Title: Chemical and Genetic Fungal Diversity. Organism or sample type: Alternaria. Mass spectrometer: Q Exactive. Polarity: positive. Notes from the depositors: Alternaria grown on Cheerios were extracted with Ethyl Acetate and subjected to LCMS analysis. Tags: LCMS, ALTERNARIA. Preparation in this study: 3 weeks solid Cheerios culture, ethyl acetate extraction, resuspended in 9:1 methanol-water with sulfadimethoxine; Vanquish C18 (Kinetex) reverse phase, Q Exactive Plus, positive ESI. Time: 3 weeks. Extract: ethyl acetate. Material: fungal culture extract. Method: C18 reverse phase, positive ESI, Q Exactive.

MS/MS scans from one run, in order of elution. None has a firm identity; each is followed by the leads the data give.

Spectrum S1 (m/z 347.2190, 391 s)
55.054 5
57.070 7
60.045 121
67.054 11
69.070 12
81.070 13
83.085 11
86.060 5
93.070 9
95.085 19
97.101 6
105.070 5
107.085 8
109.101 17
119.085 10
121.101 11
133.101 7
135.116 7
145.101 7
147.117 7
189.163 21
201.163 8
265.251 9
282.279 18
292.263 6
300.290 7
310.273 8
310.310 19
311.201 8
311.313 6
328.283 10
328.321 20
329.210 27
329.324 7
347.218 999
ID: Fragments with one fitting formula: 109.101 C8H13+, 95.085 C7H11+, 60.045 C2H6NO+.

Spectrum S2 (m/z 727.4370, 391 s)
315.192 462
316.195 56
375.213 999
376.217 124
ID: Tentative formulas, best first: C35H68O13P+ (96% of fragment height).

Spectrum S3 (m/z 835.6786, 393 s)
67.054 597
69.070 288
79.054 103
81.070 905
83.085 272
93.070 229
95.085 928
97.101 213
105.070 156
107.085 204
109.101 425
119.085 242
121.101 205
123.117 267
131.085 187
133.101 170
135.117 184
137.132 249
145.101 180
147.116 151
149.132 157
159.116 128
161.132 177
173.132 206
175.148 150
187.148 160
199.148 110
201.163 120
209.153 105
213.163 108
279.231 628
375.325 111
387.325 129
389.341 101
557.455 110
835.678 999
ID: Fragments with one fitting formula: 95.085 C7H11+, 81.070 C6H9+, 67.054 C5H7+.

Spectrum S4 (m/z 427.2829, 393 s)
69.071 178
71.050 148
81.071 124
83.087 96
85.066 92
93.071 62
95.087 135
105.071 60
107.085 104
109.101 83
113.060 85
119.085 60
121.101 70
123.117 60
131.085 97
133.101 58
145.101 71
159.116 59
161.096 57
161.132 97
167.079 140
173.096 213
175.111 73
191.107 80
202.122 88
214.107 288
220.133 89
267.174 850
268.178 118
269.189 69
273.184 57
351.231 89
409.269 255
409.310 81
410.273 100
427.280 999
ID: Fragments with one fitting formula: 161.132 C12H17+, 131.085 C10H11+, 107.085 C8H11+.

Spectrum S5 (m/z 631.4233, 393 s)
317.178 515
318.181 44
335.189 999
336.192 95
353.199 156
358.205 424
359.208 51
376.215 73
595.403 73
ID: A weak lead: HexCer 27:3;O4, C33H59NO10, [M+H]+. The selected precursor is its M+1 isotope peak. Estimated probability 0.56.

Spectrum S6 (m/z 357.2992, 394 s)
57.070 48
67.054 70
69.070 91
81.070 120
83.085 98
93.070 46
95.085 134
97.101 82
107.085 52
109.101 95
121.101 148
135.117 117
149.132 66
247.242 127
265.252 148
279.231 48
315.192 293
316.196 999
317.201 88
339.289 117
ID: Mass differences fit H2O to 339.289. Composition C21H41O4+; not identified further. Some main peaks are unassigned, so the spectrum may be mixed.

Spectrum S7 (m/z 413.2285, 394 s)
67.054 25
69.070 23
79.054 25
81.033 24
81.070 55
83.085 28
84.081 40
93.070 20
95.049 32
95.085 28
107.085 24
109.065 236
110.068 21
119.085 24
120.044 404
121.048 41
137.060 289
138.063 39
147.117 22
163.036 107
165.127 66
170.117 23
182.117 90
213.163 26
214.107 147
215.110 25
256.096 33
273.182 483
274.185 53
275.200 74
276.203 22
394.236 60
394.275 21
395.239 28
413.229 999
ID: C23H34NaO5+; most likely C23H34O5 as [M+Na]+. No structure assigned. This scan alone may not settle the call. Estimated probability 0.91.
Possible structures for C23H34O5 [M+Na]+ (probability): Tricycloalternarene D, CC(=O)COC(C)CCCC(C)C1=CCC2(C)OC3=C(CC12)C(=O)C(O)CC3, p=37%; CC(=O)OCC(C)CCCC(C)C1=CCC2(C)OC3=C(CC12)C(=O)C(O)CC3, p=9%; something else, p=54%

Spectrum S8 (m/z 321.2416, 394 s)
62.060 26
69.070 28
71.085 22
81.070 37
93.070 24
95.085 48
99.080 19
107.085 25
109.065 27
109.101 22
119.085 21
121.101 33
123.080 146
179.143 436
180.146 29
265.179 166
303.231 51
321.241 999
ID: Mass differences fit H2O to 303.231, C4H8 to 265.179. A weak lead: FA 20:4;O, C20H32O3, [M+H]+. Estimated probability 0.53.

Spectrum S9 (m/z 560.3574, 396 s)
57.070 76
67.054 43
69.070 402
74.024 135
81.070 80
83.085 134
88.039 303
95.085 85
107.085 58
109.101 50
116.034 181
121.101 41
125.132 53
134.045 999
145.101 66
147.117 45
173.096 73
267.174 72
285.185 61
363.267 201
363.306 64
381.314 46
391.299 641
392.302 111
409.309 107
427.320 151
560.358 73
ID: C32H50NO7+; most likely C32H49NO7 as [M+H]+. No structure assigned. Estimated probability 0.81.

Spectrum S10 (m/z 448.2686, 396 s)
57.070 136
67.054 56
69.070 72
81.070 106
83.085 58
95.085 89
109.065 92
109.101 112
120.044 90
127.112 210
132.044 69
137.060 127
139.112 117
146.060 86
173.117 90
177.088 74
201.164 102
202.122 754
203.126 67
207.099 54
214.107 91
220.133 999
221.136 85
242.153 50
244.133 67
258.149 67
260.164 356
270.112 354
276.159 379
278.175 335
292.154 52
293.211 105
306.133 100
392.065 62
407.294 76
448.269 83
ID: Best ion formula, uncertain: C25H38NO6+. This scan alone may not settle the call. Estimated probability 0.77.

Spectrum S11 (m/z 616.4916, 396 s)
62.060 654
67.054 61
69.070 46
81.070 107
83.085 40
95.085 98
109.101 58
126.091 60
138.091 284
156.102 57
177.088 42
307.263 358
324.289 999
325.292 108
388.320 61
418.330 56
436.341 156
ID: Tentative formulas, best first: C38H66NO5+ (87% of fragment height). Assuming C38H66NO5+: peaks explained: 324.289 C20H38NO2+, 307.263 C20H35O2+.

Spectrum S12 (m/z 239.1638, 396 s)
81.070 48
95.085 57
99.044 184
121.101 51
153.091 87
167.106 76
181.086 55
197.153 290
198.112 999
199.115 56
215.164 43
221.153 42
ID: Mass differences fit C2H2O to 197.153. Best ion formula, uncertain: C14H23O3+. Some main peaks are unassigned, so the spectrum may be mixed.

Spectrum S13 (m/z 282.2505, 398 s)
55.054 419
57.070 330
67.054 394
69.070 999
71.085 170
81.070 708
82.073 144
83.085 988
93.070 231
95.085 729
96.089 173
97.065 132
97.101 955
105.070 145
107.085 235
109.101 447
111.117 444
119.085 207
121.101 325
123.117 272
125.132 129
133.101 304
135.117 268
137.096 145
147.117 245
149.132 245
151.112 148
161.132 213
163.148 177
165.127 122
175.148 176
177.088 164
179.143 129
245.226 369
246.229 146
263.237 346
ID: Best ion formula, uncertain: C18H33O2+. The selected precursor is its M+1 isotope peak. Estimated probability 0.83.

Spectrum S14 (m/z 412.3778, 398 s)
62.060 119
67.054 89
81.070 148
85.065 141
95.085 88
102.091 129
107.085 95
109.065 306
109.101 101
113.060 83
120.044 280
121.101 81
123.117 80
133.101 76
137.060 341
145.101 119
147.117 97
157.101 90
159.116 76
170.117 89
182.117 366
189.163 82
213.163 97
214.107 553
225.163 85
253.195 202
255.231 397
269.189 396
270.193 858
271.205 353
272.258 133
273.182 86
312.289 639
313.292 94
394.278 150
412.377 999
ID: Fragments: 312.289 C19H38NO2+, 255.231 C16H31O2+. Best ion formula, uncertain: C25H50NO3+. Estimated probability 0.67.
Possible structures for C25H49NO3 [M+H]+ (probability): CCCCCCCCCCCCCC(=O)OCCN1C(C)(C)CC(O)CC1(C)C (in silico), p=15%; something else, p=85%

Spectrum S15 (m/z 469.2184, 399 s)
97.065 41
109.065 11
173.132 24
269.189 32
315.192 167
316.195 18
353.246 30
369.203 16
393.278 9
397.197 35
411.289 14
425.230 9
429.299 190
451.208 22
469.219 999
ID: Mass differences fit H2O to 451.208. C25H34NaO7+; most likely C25H34O7 as [M+Na]+. No structure assigned. Estimated probability 0.97.

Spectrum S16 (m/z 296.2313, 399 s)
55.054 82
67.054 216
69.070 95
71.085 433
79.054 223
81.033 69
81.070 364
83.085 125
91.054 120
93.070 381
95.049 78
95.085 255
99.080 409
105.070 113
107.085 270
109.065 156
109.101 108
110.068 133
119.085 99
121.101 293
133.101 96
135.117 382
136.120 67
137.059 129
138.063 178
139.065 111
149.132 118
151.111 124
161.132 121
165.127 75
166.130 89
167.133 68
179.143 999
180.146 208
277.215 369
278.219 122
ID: Fragments with one fitting formula: 135.117 C10H15+, 99.080 C6H11O+, 71.085 C5H11+.
